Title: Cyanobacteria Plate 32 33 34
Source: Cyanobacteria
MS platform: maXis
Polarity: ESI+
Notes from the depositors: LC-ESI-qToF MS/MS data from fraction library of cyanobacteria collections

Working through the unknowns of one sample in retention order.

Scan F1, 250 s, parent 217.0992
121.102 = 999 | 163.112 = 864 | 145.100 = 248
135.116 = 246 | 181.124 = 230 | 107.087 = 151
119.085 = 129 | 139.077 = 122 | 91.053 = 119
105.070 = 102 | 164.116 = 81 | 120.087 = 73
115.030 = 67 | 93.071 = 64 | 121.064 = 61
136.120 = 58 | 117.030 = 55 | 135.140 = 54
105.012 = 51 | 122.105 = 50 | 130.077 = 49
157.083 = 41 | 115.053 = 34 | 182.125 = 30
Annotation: Fragment formulas: 163.112 C11H15O+, 145.100 C11H13+, 121.102 C9H13+. Best ion formula, uncertain: C11H18ClO2+. Estimated probability 0.67.
Chance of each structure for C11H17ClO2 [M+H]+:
  CC12CCC(Cl)C(C)(C)C1CC(=O)O2: 0.17
  CC1(C)C2CCC1(CC(=O)O)C(Cl)C2: 0.04
  none of these: 0.79

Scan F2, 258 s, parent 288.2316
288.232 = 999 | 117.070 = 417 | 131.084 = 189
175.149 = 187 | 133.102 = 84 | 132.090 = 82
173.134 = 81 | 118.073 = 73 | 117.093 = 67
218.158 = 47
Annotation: The ion is C19H30NO+. A better scan would help confirm this. Estimated probability 0.94.

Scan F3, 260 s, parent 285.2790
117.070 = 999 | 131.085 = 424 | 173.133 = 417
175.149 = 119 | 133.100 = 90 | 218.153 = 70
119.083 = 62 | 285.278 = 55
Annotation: Best ion formula, uncertain: C18H37O2+.

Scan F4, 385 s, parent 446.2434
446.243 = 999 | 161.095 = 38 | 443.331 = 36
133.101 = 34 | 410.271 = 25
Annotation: [M+Na]+ of C24H38ClNO3; a weak lead is CCCCCC(CC=CCCC(=O)NCC(=CCl)C1=C(C)CCC(C)C1=O)OC or something close to it. Class: Prenol lipids. This ion alone may not settle the call. Estimated probability 0.50.

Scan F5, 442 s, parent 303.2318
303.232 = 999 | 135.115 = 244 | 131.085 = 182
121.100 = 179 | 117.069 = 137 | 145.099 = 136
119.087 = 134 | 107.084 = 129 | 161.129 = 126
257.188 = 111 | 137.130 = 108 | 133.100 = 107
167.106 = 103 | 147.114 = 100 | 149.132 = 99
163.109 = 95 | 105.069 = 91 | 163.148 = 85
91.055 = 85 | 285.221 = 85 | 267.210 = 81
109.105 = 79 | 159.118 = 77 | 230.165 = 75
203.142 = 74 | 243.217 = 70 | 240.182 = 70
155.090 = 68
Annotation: Losses from the precursor: H2O to 285.221, 2 H2O to 267.210, C2H6O to 257.188. Assigned ions: 131.085 C10H11+, 117.069 C9H9+. The ion is C20H31O2+.

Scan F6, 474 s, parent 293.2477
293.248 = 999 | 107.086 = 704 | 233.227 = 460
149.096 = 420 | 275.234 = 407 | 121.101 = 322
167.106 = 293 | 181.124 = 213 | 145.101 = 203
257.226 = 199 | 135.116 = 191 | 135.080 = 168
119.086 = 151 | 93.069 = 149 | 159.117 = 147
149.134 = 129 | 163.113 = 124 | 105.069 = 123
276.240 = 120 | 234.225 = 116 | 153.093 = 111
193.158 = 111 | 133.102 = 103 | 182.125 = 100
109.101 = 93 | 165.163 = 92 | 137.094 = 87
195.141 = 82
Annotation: Losses from the precursor: 2 H2O to 257.226, C2H4O2 to 233.227. Fragments: 233.227 C17H29+, 149.096 C10H13O+, 121.101 C9H13+, 107.086 C8H11+. A weak lead: FA 19:3, C19H32O2, [M+H]+. Estimated probability 0.63.

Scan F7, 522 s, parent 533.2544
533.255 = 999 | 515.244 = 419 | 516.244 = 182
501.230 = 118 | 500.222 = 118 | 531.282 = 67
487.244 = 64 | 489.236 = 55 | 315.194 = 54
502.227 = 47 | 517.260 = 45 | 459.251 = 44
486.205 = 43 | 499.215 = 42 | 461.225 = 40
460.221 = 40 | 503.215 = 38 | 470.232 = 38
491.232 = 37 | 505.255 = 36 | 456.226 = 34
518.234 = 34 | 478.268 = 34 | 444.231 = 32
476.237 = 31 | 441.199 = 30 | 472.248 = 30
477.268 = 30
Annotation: Losses from the precursor: H2O to 515.244, C2H2O3 to 459.251. Likely formula C33H32N4O3 ([M+H]+, ion C33H33N4O3+). Class: Tetrapyrroles and derivatives. A better scan would help confirm this. Estimated probability 0.75.

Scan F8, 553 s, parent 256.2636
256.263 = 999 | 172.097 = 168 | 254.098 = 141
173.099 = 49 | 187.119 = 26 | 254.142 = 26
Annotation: Best ion formula, uncertain: C16H34NO+.
